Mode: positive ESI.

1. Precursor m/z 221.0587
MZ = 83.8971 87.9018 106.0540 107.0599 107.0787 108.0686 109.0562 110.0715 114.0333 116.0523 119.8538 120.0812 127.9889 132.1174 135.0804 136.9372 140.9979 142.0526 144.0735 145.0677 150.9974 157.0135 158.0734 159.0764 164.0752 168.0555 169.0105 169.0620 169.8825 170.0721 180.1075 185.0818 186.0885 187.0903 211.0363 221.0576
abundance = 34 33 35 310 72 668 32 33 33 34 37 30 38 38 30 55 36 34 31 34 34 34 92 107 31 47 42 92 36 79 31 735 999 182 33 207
assignment = - - - [C6H7N2+] - - - - - - - - - - - - - - - - - - - - - - - - - [C10H8N3+ (loss of H2ClN)] - [C10H9N4+ (loss of HCl)] - - - [C10H10ClN4+ (precursor)]
Interpretation: C10H10ClN4+; most likely C10H9ClN4 as [M+H]+. No structure assigned. (p = 0.78). tR 0.6 min.
Ranked candidates for C10H9ClN4 [M+H]+: 4-N-(6-chloropyridazin-3-yl)benzene-1,4-diamine, Nc1ccc(Nc2ccc(Cl)nn2)cc1 (0.22) | none of these (0.78)

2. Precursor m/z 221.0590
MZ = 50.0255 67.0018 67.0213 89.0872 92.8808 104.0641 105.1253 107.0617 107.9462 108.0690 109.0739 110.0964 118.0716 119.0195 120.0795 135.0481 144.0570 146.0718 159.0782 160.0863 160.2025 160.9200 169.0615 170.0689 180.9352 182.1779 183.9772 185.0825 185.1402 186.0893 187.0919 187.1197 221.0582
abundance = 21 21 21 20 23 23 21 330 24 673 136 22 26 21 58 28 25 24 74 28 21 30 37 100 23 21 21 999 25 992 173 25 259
assignment = - - - - - - - [C6H7N2+] - - - - - - [C8H10N+] - - - - - - - - - - - - [C10H9N4+ (loss of HCl)] - - - - [C10H10ClN4+ (precursor)]
Interpretation: C10H10ClN4+; most likely C10H9ClN4 as [M+H]+. No structure assigned. This scan alone may not settle the call. (p = 0.91). tR 1.1 min.
Ranked candidates for C10H9ClN4 [M+H]+: 4-N-(6-chloropyridazin-3-yl)benzene-1,4-diamine, Nc1ccc(Nc2ccc(Cl)nn2)cc1 (0.26) | 4-N-(5-chloropyrimidin-2-yl)benzene-1,4-diamine, Nc1ccc(Nc2ncc(Cl)cn2)cc1 (0.04) | Nc1ccc(Nc2nccc(Cl)n2)cc1 (in silico) (0.03) | none of these (0.67)

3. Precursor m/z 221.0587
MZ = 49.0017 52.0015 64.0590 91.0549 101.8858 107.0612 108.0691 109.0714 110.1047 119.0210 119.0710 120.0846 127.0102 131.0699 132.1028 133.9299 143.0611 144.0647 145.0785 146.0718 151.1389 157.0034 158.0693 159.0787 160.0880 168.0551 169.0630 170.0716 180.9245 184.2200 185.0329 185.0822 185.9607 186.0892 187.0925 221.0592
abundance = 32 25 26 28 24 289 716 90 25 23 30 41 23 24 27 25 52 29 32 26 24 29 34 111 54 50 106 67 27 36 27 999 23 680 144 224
assignment = - - - - - [C6H7N2+] - - - - - - - - - - [C9H7N2+ (loss of CH3ClN2)] - - - - - - - [C9H10N3+ (loss of CClN)] - - [C10H8N3+ (loss of H2ClN)] - - - [C10H9N4+ (loss of HCl)] - - - [C10H10ClN4+ (precursor)]
Interpretation: C10H10ClN4+; most likely C10H9ClN4 as [M+H]+. No structure assigned. This scan alone may not settle the call. (p = 0.91). tR 1.1 min.
Ranked candidates for C10H9ClN4 [M+H]+: 4-N-(6-chloropyridazin-3-yl)benzene-1,4-diamine, Nc1ccc(Nc2ccc(Cl)nn2)cc1 (0.26) | 4-N-(5-chloropyrimidin-2-yl)benzene-1,4-diamine, Nc1ccc(Nc2ncc(Cl)cn2)cc1 (0.04) | Nc1ccc(Nc2nccc(Cl)n2)cc1 (in silico) (0.03) | none of these (0.67)

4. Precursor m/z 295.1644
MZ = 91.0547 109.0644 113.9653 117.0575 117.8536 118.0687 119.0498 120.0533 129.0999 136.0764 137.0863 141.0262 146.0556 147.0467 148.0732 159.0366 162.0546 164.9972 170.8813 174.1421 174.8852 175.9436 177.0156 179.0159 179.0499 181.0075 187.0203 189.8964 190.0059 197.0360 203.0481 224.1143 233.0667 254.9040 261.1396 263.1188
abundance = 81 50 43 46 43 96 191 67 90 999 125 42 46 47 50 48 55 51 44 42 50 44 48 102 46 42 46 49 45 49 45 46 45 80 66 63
assignment = [C7H7+] [C7H9O+] - - - - [C8H7O+] - - [C8H10NO+] - - - - - - [C9H8NO2+] - - - - - - - - - - - - - - - - - - -
Interpretation: C15H23N2O4+; most likely C15H22N2O4 as [M+H]+. No structure assigned. Class: Carboxylic acids and derivatives. (p = 0.90). tR 2.4 min.

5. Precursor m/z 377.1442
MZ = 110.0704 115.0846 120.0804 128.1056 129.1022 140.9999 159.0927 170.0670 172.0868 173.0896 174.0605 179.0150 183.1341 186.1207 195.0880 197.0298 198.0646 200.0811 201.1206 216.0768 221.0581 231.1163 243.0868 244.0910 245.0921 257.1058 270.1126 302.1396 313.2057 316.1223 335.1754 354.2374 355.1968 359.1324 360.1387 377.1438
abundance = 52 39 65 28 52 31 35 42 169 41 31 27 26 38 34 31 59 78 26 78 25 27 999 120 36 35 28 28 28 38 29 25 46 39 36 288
assignment = [C5H8N3+] - [C8H10N+] - [C6H13N2O+] - - [C4H12NO6+] [C10H10N3+] - - - - - - - [C11H8N3O+] [C11H10N3O+] - [C11H10N3O2+] - - - - - - - - - - - - - - - [C17H21N4O6+ (precursor)]
Interpretation: Likely Riboflavin, Cc1cc2nc3c(=O)[nH]c(=O)nc-3n(CC(O)C(O)C(O)CO)c2cc1C (C17H20N4O6, [M+H]+). (p = 0.89). tR 3.2 min.
Ranked candidates for C17H20N4O6 [M+H]+: Riboflavin, Cc1cc2nc3c(=O)[nH]c(=O)nc-3n(CC(O)C(O)C(O)CO)c2cc1C (0.89) | none of these (0.11)

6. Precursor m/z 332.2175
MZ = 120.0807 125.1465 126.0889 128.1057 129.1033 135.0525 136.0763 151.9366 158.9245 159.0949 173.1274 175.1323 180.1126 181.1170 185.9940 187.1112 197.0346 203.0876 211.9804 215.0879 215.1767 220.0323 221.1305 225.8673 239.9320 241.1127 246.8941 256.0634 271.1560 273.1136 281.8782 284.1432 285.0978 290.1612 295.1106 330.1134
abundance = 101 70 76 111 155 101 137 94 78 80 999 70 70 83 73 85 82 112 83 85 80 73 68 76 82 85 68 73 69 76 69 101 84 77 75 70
assignment = [C8H10N+] - - [C7H14NO+] [C6H13N2O+] - [C8H10NO+] - - - [C8H17N2O2+] - [C9H14N3O+] [C6H17N2O4+] - [C13H15O+] - - - - [C11H23N2O2+] - [C12H17N2O2+] - - - - - [C14H23O5+ (loss of CH7N3)] - - - - - - -
Interpretation: C15H30N3O5+; most likely C15H29N3O5 as [M+H]+. No structure assigned. This scan alone may not settle the call. (p = 0.91). tR 3.4 min.

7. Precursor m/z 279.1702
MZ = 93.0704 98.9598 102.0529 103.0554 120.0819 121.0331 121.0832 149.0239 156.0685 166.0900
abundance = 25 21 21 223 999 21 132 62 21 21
assignment = - - - [C8H7+] [C8H10N+] - - [C8H5O3+] - -
Interpretation: [M+H]+ of C15H22N2O3; a weak lead is 2-[[(2S)-2-amino-3-phenylpropanoyl]amino]hexanoic acid, CCCCC(NC(=O)C(N)Cc1ccccc1)C(=O)O or something close to it. Class: Carboxylic acids and derivatives. (p = 0.52). tR 3.5 min.

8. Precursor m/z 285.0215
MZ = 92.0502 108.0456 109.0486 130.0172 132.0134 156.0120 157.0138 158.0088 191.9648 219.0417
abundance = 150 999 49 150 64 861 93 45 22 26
assignment = [C6H6N+ (piece *c1ccc(N)cc1)] [C6H6NO+] - [C4H5ClN3+ (piece *Nc1ccc(Cl)nn1)] - [C6H6NO2S+ (piece *S(=O)(=O)c1ccc(N)cc1)] - - - -
Interpretation: Likely Sulfachloropyridazine, Nc1ccc(S(=O)(=O)Nc2ccc(Cl)nn2)cc1 (C10H9ClN4O2S, [M+H]+). (p = 0.83). tR 3.6 min.
Ranked candidates for C10H9ClN4O2S [M+H]+: Sulfachloropyridazine, Nc1ccc(S(=O)(=O)Nc2ccc(Cl)nn2)cc1 (0.83) | Sulfaclozine, Nc1ccc(S(=O)(=O)Nc2cncc(Cl)n2)cc1 (0.06) | none of these (0.11)

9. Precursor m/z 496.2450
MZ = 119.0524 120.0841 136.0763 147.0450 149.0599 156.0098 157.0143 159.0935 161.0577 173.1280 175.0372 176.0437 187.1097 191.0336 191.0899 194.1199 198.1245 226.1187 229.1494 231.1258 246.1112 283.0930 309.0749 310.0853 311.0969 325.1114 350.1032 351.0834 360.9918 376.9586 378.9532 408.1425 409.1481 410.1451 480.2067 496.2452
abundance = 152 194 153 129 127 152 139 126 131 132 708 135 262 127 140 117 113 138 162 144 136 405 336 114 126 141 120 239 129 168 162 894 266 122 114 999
assignment = - - [C8H10NO+] [C9H7O2+] [C9H9O2+] - [C6H5O5+] [C10H11N2+] - [C8H17N2O2+] - [C8H6N3O2+] - [C10H7O4+] - [C11H16NO2+] [C9H16N3O2+] [C10H16N3O3+] - - - [C12H15N2O6+] [C18H13O5+] [C16H12N3O4+] - - [C20H16NO5+] [C20H15O6+] - - - [C23H22NO6+ (loss of C4H12N2)] - - - [C27H34N3O6+ (precursor)]
Interpretation: C27H34N3O6+; most likely C27H33N3O6 as [M+H]+. No structure assigned. This scan alone may not settle the call. (p = 0.91). tR 3.8 min.
Ranked candidates for C27H33N3O6 [M+H]+: COc1ccc2cc1Oc1cc(cc(OC)c1O)C=CC(=O)NCCCCNCCCNC(=O)C=C2 (0.06) | COc1cc2ccc1Oc1cc(cc(OC)c1O)C=CC(=O)NCCCCNCCCNC(=O)C=C2 (in silico) (0.04) | COc1c2ccc(c1OC)Oc1cc(ccc1O)C=CC(=O)NCCCNCCCCNC(=O)C=C2 (0.03) | none of these (0.87)

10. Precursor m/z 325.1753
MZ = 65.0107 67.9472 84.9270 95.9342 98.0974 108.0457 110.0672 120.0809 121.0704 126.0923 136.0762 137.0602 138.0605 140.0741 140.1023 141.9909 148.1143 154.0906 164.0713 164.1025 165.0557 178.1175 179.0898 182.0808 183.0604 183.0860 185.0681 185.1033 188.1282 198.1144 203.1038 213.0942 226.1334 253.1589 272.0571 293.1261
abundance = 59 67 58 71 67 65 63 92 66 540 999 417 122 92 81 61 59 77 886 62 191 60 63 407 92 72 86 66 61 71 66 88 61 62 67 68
assignment = - - - - [C6H12N+] [C6H6NO+] - [C8H10N+] - [C7H12NO+] [C8H10NO+] [C8H9O2+] - - - - - - [C9H10NO2+] - [C9H9O3+] - [C7H15O5+] [C9H12NO3+] - - - - [C9H18NO3+] [C10H16NO3+] [C8H15N2O4+] - - - - -
Interpretation: Best ion formula, uncertain: C16H25N2O5+. This spectrum alone may not be enough to confirm it. (p = 0.66). tR 3.8 min.

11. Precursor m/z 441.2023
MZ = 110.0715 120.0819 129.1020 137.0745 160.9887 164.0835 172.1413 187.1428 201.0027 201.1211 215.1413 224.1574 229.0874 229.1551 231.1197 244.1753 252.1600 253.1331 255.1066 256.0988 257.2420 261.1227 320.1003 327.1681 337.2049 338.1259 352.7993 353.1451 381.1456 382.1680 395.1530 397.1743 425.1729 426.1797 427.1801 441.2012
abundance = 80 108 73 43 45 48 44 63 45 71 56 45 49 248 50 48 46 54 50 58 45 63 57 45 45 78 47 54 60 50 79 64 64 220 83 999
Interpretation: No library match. Candidate ion formulas, none certain: C24H29N2O6+ (score 0.20, explains 95%). tR 4.0 min.

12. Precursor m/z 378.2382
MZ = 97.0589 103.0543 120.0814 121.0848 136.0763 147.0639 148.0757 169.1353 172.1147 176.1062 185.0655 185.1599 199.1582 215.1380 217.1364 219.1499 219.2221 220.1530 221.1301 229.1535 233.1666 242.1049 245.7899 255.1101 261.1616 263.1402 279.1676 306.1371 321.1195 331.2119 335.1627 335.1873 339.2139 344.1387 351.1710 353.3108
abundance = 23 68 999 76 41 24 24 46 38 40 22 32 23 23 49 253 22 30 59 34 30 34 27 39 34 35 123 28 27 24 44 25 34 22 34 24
assignment = - [C8H7+] [C8H10N+] - [C8H10NO+] - - [C9H17N2O+] - - - - - - - [C13H19N2O+] - - - - - - - - - - [C15H23N2O3+ (loss of C5H9NO)] - - - - - - - - -
Interpretation: C20H32N3O4+; most likely C20H31N3O4 as [M+H]+. No structure assigned. (p = 0.91). tR 4.1 min.
Ranked candidates for C20H31N3O4 [M+H]+: Phe-Val-Ile, CCC(C)C(NC(=O)C(NC(=O)C(N)Cc1ccccc1)C(C)C)C(=O)O (0.05) | Phe-Leu-Val, CC(C)CC(NC(=O)C(N)Cc1ccccc1)C(=O)NC(C(=O)O)C(C)C (0.05) | Phe-Ile-Val, CCC(C)C(NC(=O)C(N)Cc1ccccc1)C(=O)NC(C(=O)O)C(C)C (0.04) | none of these (0.86)

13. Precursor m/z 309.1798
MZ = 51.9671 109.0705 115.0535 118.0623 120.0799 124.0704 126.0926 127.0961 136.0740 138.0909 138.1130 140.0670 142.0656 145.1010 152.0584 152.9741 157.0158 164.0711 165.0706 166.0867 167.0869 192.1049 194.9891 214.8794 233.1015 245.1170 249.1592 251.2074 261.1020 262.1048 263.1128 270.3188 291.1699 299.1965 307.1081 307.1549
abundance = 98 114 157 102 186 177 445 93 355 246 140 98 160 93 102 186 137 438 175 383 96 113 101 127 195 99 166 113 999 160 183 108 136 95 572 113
assignment = - - [C9H7+] - [C8H10N+] - [C7H12NO+] - [C8H10NO+] [C8H12NO+] - - [C10H8N+] [C11H13+] - - - [C9H10NO2+] [C13H9+] [C9H12NO2+] [C13H11+] - - - - [C15H17O3+ (loss of CH8N2O)] [C14H21N2O2+ (loss of C2H4O2)] - - - - - [C16H23N2O3+ (loss of H2O)] - - -
Interpretation: Best ion formula, uncertain: C16H25N2O4+. This scan alone may not settle the call. (p = 0.73). tR 4.2 min.

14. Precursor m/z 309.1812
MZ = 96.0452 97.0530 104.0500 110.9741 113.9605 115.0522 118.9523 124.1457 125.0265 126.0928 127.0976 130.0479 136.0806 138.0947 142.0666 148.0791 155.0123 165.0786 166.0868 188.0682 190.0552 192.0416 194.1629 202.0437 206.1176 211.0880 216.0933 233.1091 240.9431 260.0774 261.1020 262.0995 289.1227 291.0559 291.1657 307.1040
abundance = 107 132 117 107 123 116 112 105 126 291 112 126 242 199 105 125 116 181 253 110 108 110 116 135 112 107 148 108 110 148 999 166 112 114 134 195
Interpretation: The ion is C16H25N2O4+. This scan alone may not settle the call. Some main peaks are unassigned, so the spectrum may be mixed. tR 4.2 min.

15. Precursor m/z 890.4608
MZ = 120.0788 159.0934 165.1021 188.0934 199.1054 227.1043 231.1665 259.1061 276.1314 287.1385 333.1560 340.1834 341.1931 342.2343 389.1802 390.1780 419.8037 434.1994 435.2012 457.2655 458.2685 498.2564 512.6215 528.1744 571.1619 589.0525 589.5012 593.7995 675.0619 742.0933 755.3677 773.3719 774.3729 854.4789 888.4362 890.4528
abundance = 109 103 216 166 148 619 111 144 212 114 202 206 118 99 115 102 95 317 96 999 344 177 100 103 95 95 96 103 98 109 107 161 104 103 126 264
assignment = - [C10H11N2+] [C9H13N2O+] - - - - - - - - - - - - - - - - - - - - - - - [C37H61N6+] - - - - [C37H53N6O12+] - - - [C41H64N9O13+ (precursor)]
Interpretation: C41H64N9O13+; most likely C41H63N9O13 as [M+H]+. No structure assigned. This scan alone may not settle the call. (p = 0.78). tR 4.3 min.

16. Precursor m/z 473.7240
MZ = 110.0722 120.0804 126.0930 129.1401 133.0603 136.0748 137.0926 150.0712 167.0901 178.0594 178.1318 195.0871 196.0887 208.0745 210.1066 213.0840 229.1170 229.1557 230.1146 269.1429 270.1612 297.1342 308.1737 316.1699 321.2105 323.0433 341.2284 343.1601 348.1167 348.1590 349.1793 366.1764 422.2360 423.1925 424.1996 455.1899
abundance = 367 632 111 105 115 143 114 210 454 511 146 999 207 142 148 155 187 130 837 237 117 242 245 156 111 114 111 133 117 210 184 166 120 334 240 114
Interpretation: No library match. No confident formula. Small ions: 129.1401 C7H17N2+, 126.0930 C7H12NO+. tR 4.5 min.

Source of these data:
Species: Homo sapiens
MS platform: maXis
Study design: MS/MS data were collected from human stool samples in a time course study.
This injection: material: stool; method: maXis instrument, MS/MS
Study: Human Stool Study from Human Stool
